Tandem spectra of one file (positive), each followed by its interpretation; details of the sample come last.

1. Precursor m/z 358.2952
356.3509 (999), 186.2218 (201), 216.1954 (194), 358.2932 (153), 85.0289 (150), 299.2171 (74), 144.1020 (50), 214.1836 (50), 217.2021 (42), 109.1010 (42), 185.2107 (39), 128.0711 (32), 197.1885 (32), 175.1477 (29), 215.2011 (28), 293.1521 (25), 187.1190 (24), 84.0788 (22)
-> Ion formula probably C20H40NO4+. Some main peaks are unassigned, so the spectrum may be mixed. It comes off at 194 s.

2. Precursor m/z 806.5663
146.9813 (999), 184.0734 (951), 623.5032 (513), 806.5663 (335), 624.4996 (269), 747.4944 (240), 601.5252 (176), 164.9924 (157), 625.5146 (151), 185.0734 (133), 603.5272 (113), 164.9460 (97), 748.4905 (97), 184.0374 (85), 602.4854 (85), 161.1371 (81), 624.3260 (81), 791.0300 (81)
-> Ion formula probably C46H81NO8P+. Likely class: Glycerophospholipids. (p = 0.76). It comes off at 269 s.
Peak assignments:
- 184.0374: C4H11NO5P+
- 184.0734: C5H15NO4P+
- 624.4996: C40H66NO4+
- 625.5146: C34H74O7P+
- 747.4944: C43H72O8P+
- 748.4905: C42H71NO8P+
- 806.5663: C46H81NO8P+ (precursor)

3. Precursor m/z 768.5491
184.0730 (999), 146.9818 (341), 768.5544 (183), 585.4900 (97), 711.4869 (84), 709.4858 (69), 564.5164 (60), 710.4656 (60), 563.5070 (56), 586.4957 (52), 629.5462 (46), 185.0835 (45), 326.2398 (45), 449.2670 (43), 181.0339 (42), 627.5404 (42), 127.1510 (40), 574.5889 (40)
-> Ion formula probably C43H79NO8P+. It comes off at 288 s.
Peak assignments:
- 184.0730: C5H15NO4P+
- 449.2670: C22H42O7P+
- 768.5544: C43H79NO8P+ (precursor)

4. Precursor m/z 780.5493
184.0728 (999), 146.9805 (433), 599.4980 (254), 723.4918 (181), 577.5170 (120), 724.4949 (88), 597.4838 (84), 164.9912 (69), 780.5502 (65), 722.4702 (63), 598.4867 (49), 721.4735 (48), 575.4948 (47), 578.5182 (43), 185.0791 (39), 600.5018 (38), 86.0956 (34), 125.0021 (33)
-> Ion formula probably C42H80NNaO8P+. Likely class: Glycerophospholipids. (p = 0.62). It comes off at 268 s.
Peak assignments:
- 164.9912: C2H7NaO5P+
- 599.4980: C37H68NaO4+
- 721.4735: C39H71NaO8P+
- 722.4702: C38H70NNaO8P+
- 723.4918: C39H73NaO8P+
- 780.5502: C42H80NNaO8P+ (precursor)

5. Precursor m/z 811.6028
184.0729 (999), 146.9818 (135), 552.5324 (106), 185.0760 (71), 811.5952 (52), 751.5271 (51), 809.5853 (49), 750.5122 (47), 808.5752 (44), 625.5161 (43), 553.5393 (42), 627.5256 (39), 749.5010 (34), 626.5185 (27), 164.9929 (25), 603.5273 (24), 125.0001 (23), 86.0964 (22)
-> Probably PC 38:4, C46H84NO8P, as [M+H]+. What was isolated is the M+1 isotope of that ion. (p = 0.75). It comes off at 314 s.

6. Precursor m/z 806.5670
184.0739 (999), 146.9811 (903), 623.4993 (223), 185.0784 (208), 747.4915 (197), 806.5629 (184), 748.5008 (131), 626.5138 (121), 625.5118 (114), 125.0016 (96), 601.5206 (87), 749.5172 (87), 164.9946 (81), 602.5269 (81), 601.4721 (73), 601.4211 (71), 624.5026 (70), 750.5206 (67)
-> Ion C46H81NO8P+, likely [M+H]+ of C46H80NO8P; structure open. (p = 0.90). It comes off at 284 s.
Peak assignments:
- 164.9946: C4H6O5P+
- 184.0739: C5H15NO4P+
- 601.4211: C33H62O7P+
- 601.4721: C38H66O3P+
- 623.4993: C34H72O7P+
- 747.4915: C43H72O8P+
- 748.5008: C43H73O8P+•
- 806.5629: C46H81NO8P+ (precursor)

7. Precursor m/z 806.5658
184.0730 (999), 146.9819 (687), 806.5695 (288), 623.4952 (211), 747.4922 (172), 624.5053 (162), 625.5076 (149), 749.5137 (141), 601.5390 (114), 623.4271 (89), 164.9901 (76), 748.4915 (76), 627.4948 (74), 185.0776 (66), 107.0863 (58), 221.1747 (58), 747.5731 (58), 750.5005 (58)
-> Ion C46H81NO8P+, likely [M+H]+ of C46H80NO8P; structure open. Likely class: Glycerophospholipids. (p = 0.87). It comes off at 283 s.
Peak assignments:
- 107.0863: C8H11+
- 184.0730: C5H15NO4P+
- 221.1747: C11H25O4+
- 747.4922: C43H72O8P+
- 748.4915: C42H71NO8P+
- 806.5695: C46H81NO8P+ (precursor)

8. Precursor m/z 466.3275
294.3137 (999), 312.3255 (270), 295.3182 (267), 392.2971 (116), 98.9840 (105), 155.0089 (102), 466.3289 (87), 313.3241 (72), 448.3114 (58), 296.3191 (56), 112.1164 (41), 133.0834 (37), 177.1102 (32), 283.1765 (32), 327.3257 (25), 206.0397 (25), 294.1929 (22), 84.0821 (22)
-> Probably LPE O-18:1, C23H48NO6P, as [M+H]+. This scan alone may not settle the call. (p = 0.71). It comes off at 268 s.
Peak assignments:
- 98.9840: H4O4P+
- 294.3137: C20H40N+
- 312.3255: C20H42NO+
- 466.3289: C23H49NO6P+ (precursor)

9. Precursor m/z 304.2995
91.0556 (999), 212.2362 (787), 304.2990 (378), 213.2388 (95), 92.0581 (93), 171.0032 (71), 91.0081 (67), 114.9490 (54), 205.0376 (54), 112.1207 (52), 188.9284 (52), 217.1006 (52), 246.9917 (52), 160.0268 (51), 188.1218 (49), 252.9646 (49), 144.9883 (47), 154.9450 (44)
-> The ion is C21H38N+. This scan alone may not settle the call. It comes off at 240 s.

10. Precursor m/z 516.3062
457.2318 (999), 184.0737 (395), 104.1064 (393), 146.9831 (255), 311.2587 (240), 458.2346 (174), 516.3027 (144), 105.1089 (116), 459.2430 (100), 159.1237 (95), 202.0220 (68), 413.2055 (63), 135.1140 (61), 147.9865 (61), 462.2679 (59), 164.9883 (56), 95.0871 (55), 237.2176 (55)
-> Probably LPC 16:1, C24H48NO7P, as [M+Na]+. (p = 0.76). It comes off at 192 s.
Peak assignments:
- 104.1064: C5H14NO+
- 146.9831: C4H4O4P+
- 237.2176: C14H30NaO+
- 311.2587: C19H35O3+
- 413.2055: C19H35NaO6P+
- 457.2318: C21H39NaO7P+
- 516.3027: C24H48NNaO7P+ (precursor)

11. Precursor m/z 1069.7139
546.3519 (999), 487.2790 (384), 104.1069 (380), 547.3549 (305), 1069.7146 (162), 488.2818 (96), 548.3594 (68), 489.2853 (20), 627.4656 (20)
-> The ion is C52H108N2NaO14P2+. Some main peaks are unassigned, so the spectrum may be mixed. It comes off at 260 s.

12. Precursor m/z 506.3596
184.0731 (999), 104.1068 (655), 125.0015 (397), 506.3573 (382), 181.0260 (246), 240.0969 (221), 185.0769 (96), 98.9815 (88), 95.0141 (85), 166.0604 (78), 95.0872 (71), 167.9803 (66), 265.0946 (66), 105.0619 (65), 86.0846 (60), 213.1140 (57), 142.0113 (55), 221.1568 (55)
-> Ion C26H53NO6P+, likely [M+H]+ of C26H52NO6P; structure open. This scan alone may not settle the call. (p = 0.72). It comes off at 241 s.
Peak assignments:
- 104.1068: C5H14NO+
- 181.0260: C5H10O5P+
- 184.0731: C5H15NO4P+
- 506.3573: C26H53NO6P+ (precursor)

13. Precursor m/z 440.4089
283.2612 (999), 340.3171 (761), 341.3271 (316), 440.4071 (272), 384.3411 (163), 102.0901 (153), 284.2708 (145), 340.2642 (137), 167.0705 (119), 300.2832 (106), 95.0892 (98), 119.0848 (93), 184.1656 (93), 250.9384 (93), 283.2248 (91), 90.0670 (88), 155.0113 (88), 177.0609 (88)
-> Ion formula probably C27H54NO3+. This scan alone may not settle the call. It comes off at 304 s.

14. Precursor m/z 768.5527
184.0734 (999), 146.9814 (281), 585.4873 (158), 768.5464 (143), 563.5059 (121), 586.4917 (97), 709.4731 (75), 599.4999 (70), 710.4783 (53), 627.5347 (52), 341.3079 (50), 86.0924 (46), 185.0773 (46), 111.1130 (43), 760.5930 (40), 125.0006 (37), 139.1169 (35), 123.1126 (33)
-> Ion formula probably C43H79NO8P+. Likely class: Glycerophospholipids. (p = 0.52). It comes off at 320 s.
Peak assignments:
- 184.0734: C5H15NO4P+
- 563.5059: C39H65NO+•
- 585.4873: C38H65O4+
- 599.4999: C39H67O4+
- 627.5347: C41H71O4+
- 768.5464: C43H79NO8P+ (precursor)

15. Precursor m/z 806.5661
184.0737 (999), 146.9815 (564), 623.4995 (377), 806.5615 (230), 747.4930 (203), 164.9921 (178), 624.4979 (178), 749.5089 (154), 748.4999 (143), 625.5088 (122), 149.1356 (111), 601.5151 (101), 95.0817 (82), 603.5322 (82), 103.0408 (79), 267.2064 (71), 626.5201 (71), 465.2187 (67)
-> Ion C46H81NO8P+, likely [M+H]+ of C46H80NO8P; structure open. Likely class: Glycerophospholipids. (p = 0.88). It comes off at 278 s.
Peak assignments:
- 184.0737: C5H15NO4P+
- 603.5322: C39H71O4+
- 747.4930: C43H72O8P+
- 748.4999: C43H73O8P+•
- 749.5089: C43H74O8P+
- 806.5615: C46H81NO8P+ (precursor)

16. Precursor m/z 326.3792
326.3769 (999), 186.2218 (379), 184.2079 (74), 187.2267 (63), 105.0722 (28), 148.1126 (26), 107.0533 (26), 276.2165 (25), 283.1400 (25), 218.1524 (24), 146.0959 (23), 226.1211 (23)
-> Tentatively Didecyl-dimethylammonium, CCCCCCCCCC[N+](C)(C)CCCCCCCCCC or a related isomer (C22H48N, [M]+). Likely class: Organonitrogen compounds. This scan alone may not settle the call. (p = 0.52). It comes off at 318 s.
Peak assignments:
- 186.2218: C12H28N+
- 326.3769: C22H48N+ (precursor)
Chance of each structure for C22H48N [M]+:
- Didecyl-dimethylammonium, CCCCCCCCCC[N+](C)(C)CCCCCCCCCC: 52%
- decyl-dimethyl-(8-methylnonyl)azanium, CCCCCCCCCC[N+](C)(C)CCCCCCCC(C)C: 5%
- something else: 43%

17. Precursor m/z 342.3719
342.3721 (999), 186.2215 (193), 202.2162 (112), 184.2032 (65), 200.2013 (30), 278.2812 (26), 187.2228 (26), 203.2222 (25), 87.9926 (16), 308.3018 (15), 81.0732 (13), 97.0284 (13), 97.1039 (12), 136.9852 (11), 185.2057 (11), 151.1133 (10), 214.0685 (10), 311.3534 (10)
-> Ion formula probably C22H48NO+. This scan alone may not settle the call. (p = 0.85). It comes off at 200 s.
Peak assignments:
- 186.2215: C12H28N+
- 200.2013: C12H26NO+
- 202.2162: C12H28NO+
- 342.3721: C22H48NO+ (precursor)

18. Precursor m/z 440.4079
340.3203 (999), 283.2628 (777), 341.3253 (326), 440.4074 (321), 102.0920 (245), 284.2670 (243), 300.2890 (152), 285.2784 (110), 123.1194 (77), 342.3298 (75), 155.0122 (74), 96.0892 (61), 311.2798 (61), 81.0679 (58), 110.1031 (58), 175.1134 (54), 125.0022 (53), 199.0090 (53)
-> Ion formula probably C27H54NO3+. This scan alone may not settle the call. (p = 0.88). It comes off at 307 s.
Peak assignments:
- 102.0920: C5H12NO+
- 283.2628: C18H35O2+
- 285.2784: C18H37O2+
- 300.2890: C18H38NO2+
- 340.3203: C21H42NO2+
- 440.4074: C27H54NO3+ (precursor)

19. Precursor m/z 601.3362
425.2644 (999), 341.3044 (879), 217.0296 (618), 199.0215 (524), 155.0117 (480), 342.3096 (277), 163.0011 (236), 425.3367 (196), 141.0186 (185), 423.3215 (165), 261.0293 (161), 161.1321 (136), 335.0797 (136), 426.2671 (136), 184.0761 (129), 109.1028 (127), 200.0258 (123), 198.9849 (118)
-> Ion formula probably C32H50NaO9+. This scan alone may not settle the call. (p = 0.77). It comes off at 232 s.
Peak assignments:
- 141.0186: C6H5O4+
- 161.1321: C12H17+
- 198.9849: C5H4NaO7+
- 199.0215: C6H8NaO6+
- 341.3044: C21H41O3+
- 423.3215: C27H44NaO2+
- 425.2644: C25H38NaO4+
- 425.3367: C27H46NaO2+

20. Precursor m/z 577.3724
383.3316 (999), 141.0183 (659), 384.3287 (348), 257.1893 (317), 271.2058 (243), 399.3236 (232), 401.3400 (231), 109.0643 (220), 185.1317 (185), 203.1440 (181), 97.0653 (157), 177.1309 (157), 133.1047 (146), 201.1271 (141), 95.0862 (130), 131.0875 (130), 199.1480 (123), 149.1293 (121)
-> Ion C33H53O8+, likely [M+H]+ of C33H52O8; structure open. Likely class: Steroids and steroid derivatives. (p = 0.81). It comes off at 211 s.
Peak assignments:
- 95.0862: C7H11+
- 97.0653: C6H9O+
- 109.0643: C7H9O+
- 141.0183: C6H5O4+
- 185.1317: C14H17+
- 199.1480: C15H19+
- 201.1271: C14H17O+
- 257.1893: C18H25O+
- 271.2058: C19H27O+
- 383.3316: C27H43O+
- 399.3236: C27H43O2+
- 401.3400: C27H45O2+

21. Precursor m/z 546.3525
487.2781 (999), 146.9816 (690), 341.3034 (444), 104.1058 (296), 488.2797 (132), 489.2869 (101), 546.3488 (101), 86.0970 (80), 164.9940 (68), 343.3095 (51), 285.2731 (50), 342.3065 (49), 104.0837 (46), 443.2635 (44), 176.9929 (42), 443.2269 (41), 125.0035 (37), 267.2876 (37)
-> Tentatively the lipid LPC 18:0 (C26H54NO7P, [M+Na]+). (p = 0.52). It comes off at 253 s.
Peak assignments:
- 86.0970: C5H12N+
- 146.9816: C2H5NaO4P+
- 176.9929: C3H7NaO5P+
- 341.3034: C21H41O3+
- 487.2781: C23H45NaO7P+
- 546.3488: C26H54NNaO7P+ (precursor)

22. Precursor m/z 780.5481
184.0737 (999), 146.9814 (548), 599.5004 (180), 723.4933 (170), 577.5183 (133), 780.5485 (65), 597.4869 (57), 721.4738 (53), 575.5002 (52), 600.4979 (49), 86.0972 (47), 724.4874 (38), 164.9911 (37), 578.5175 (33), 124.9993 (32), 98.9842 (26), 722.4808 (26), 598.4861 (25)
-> Ion formula probably C42H80NNaO8P+. (p = 0.62). It comes off at 288 s.
Peak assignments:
- 86.0972: C5H12N+
- 146.9814: C2H5NaO4P+
- 721.4738: C39H71NaO8P+
- 723.4933: C39H73NaO8P+
- 780.5485: C42H80NNaO8P+ (precursor)

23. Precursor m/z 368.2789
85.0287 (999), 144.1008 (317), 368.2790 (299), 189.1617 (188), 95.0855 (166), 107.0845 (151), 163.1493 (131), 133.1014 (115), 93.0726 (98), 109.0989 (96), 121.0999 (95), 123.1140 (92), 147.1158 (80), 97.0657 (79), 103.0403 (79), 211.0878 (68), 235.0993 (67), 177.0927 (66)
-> The ion is C21H38NO4+. This scan alone may not settle the call. (p = 0.98). It comes off at 182 s.
Peak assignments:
- 85.0287: C4H5O2+
- 95.0855: C7H11+
- 107.0845: C8H11+
- 133.1014: C10H13+
- 144.1008: C7H14NO2+
- 147.1158: C11H15+
- 368.2790: C21H38NO4+ (precursor)

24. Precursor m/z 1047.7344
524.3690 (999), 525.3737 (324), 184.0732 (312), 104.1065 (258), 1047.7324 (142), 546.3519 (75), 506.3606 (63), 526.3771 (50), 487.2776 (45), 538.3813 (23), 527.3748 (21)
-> The ion is C52H109N2O14P2+. Some main peaks are unassigned, so the spectrum may be mixed. It comes off at 257 s.

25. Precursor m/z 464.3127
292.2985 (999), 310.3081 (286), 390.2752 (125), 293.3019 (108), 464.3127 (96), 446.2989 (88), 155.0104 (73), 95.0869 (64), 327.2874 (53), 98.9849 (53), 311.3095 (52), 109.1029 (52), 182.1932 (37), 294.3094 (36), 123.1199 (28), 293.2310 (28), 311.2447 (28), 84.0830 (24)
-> Probably LPE O-18:2, C23H46NO6P, as [M+H]+. This scan alone may not settle the call. (p = 0.71). It comes off at 234 s.
Peak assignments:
- 98.9849: H4O4P+
- 155.0104: C3H8O5P+
- 292.2985: C20H38N+
- 327.2874: C20H39O3+
- 390.2752: C20H41NO4P+
- 464.3127: C23H47NO6P+ (precursor)

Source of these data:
Organism: Mus musculus
Acquired on: impact
Genotype: ApoE knockout
Material: feces
Project: ApoE-Knockout Mice Hypoxia Antibiotics
